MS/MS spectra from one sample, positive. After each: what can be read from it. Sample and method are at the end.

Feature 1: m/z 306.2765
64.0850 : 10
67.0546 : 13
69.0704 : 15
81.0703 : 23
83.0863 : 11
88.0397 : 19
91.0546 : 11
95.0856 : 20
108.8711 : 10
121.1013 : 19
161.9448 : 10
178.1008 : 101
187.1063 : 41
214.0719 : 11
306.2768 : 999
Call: Tentative composition C18H37NNaO+. This ion alone may not settle the call. Retention time: 24.0 min.

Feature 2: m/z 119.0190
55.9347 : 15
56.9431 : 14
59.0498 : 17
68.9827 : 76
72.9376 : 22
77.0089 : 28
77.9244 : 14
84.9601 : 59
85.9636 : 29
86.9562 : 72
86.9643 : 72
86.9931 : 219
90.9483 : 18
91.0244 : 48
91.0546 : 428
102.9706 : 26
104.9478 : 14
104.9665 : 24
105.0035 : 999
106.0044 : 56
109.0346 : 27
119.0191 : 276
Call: Likely magnesium adduct ion: MgC2H7O4+. Retention time: 24.0 min.

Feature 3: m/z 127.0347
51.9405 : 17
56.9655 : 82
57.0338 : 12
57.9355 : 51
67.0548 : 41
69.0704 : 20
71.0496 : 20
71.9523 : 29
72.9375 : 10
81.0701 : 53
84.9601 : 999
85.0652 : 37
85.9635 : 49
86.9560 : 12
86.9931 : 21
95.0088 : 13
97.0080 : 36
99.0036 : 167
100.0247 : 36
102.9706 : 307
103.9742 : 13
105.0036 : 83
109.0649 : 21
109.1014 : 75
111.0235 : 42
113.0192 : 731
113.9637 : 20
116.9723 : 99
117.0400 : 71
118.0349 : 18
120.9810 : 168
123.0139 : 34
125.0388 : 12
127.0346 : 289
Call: Mass differences fit C2H4 to 99.0036. No formula scored well. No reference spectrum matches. Retention time: 24.0 min.

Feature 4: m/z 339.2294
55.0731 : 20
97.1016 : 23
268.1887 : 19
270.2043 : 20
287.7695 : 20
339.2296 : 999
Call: The ion is C21H32NaO2+. This ion alone may not settle the call. Retention time: 24.1 min.

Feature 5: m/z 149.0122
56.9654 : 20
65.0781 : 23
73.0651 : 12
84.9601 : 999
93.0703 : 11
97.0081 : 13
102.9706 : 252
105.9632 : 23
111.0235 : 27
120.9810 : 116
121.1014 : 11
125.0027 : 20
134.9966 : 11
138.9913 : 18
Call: Likely calcium adduct ion: CaC3H9O4+. Retention time: 24.1 min.

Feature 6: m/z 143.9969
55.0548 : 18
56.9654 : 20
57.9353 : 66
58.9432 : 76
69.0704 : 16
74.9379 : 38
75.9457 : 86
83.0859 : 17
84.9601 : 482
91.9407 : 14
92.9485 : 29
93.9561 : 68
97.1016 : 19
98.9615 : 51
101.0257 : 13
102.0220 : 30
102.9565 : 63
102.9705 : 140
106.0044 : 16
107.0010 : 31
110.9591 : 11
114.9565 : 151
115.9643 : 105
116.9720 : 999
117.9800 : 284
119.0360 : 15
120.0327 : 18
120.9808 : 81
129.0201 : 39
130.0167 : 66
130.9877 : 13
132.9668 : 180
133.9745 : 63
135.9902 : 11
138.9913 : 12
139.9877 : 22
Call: Likely inorganic or metal-containing ion. Retention time: 24.1 min.

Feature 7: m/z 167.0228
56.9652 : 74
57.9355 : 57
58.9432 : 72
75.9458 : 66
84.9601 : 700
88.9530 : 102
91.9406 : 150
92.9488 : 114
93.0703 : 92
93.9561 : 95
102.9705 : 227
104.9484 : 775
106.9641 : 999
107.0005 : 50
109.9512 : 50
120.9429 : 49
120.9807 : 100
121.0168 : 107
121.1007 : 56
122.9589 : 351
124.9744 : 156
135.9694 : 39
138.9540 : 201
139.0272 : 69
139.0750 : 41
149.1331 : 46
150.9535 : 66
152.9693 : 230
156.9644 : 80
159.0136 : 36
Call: Likely inorganic or metal-containing ion. Retention time: 24.1 min.

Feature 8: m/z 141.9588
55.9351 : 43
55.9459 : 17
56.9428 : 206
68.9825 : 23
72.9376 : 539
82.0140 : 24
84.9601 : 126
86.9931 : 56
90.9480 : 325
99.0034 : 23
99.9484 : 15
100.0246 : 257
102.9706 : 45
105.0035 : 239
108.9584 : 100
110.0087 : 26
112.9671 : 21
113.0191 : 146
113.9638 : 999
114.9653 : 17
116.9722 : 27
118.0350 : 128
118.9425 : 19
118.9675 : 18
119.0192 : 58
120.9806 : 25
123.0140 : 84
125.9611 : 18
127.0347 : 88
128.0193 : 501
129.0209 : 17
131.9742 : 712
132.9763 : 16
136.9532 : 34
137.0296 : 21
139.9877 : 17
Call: Likely iron adduct ion: FeC3H4NO2+. Retention time: 24.1 min.

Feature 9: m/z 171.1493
55.0549 : 24 <C4H7+ (C5H12N2O lost)>
57.0705 : 12
69.0704 : 60 <C5H9+ (C4H10N2O lost)>
72.0449 : 259 <C3H6NO+ (C6H13N lost)>
83.0859 : 86 <C6H11+ (C3H8N2O lost)>
84.9600 : 137
89.0713 : 528 <C3H9N2O+ (C6H10 lost)>
97.1012 : 11
102.9703 : 53
108.9411 : 10
110.9571 : 9
111.0805 : 15
111.9685 : 18
120.9808 : 17
125.1325 : 17
129.9787 : 15
157.9731 : 8
160.0213 : 7
171.1491 : 999 <C9H19N2O+ precursor>
Call: [M+H]+ of C9H18N2O; best candidate, uncertain: 3-Cyclohexyl-1,1-dimethylurea, CN(C)C(=O)NC1CCCCC1. Retention time: 24.1 min.
Possible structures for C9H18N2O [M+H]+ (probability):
3-Cyclohexyl-1,1-dimethylurea, CN(C)C(=O)NC1CCCCC1 0.62
something else 0.38

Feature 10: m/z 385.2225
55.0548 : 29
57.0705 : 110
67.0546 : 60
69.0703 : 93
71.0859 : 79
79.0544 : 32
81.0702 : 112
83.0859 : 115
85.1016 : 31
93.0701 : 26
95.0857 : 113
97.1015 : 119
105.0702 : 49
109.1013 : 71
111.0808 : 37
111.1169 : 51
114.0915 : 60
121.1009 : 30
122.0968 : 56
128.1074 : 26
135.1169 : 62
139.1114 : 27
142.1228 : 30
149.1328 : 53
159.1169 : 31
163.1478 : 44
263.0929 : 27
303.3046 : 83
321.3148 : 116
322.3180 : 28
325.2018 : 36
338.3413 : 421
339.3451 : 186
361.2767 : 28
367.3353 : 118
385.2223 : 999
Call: Low-mass fragments fit 163.1478 C12H19+, 159.1169 C12H15+, 149.1328 C11H17+, 142.1228 C8H16NO+, 135.1169 C10H15+, 128.1074 C7H14NO+, 122.0968 C8H12N+, 121.1009 C9H13+, 114.0915 C6H12NO+, 111.1169 C8H15+, 111.0808 C7H11O+, 109.1013 C8H13+, 105.0702 C8H9+, 97.1015 C7H13+, 95.0857 C7H11+, 93.0701 C7H9+, 85.1016 C6H13+, 83.0859 C6H11+, 81.0702 C6H9+, 79.0544 C6H7+, 71.0859 C5H11+, 69.0703 C5H9+, 67.0546 C5H7+, 57.0705 C4H9+, 55.0548 C4H7+. No formula scored well. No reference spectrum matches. Retention time: 24.1 min.

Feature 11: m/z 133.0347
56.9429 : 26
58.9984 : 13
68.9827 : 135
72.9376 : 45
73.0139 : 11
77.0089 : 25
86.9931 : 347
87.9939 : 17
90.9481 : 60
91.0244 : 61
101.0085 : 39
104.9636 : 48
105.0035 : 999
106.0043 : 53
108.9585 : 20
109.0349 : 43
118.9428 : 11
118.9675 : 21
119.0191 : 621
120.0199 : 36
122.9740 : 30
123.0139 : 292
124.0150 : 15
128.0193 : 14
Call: Likely magnesium adduct ion: MgC3H9O4+. Retention time: 24.1 min.

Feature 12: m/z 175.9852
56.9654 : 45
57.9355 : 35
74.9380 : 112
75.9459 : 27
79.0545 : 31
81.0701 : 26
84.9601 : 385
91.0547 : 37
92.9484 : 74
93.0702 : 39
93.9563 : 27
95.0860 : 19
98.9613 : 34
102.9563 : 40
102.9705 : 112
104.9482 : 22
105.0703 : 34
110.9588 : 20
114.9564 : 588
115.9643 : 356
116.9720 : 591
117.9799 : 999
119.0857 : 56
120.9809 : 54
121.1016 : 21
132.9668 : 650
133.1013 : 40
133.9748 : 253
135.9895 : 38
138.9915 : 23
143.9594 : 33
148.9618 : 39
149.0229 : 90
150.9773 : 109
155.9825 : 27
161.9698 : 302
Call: Likely inorganic or metal-containing ion. Retention time: 24.1 min.

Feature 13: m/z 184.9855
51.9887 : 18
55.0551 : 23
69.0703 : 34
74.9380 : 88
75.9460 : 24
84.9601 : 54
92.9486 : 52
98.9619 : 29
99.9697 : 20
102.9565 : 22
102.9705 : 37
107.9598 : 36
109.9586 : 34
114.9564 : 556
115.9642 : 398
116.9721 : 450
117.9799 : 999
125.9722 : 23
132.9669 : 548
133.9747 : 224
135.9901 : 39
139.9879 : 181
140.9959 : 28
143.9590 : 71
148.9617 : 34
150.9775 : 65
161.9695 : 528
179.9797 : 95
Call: Likely inorganic or metal-containing ion. Retention time: 24.1 min.

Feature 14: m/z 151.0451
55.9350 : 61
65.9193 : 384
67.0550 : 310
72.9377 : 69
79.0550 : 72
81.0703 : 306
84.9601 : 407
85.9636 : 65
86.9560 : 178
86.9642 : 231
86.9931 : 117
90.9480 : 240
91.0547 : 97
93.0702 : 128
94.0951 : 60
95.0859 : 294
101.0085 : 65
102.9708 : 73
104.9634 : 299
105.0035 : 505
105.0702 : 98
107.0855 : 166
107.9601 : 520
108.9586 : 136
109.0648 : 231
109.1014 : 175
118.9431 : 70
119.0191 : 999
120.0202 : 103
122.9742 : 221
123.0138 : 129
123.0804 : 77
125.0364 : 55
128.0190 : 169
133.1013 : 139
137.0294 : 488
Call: Mass differences fit C2H4 to 123.0138, CH4O to 119.0191, C2H6O to 105.0035. Low-mass fragments fit 105.0702 C8H9+, 91.0547 C7H7+, 79.0550 C6H7+. No formula scored well. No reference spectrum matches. Retention time: 24.1 min.

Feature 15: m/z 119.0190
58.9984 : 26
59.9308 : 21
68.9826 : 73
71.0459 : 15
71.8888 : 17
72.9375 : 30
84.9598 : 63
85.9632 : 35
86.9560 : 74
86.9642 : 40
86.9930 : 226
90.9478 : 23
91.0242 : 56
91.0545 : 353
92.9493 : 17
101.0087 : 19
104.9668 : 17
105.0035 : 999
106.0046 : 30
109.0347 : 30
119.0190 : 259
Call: Likely magnesium adduct ion: MgC2H7O4+. Retention time: 24.1 min.

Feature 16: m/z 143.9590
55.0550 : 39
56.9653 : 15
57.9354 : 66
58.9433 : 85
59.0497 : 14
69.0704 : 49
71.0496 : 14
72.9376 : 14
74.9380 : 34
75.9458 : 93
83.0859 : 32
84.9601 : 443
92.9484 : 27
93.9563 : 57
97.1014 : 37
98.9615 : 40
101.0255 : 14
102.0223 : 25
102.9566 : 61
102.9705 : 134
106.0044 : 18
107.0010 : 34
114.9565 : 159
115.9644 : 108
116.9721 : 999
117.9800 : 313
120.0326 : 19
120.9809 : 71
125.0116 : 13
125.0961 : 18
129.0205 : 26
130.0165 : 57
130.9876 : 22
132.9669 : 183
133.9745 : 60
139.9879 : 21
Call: Likely inorganic or metal-containing ion. Retention time: 24.1 min.

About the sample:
Organism or sample type: Pavona decussata
MS platform: ThermoTM Q-ExactiveTM mass spectrometer
Preparation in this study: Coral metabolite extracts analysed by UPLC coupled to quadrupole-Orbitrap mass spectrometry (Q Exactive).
Material: coral
Dataset: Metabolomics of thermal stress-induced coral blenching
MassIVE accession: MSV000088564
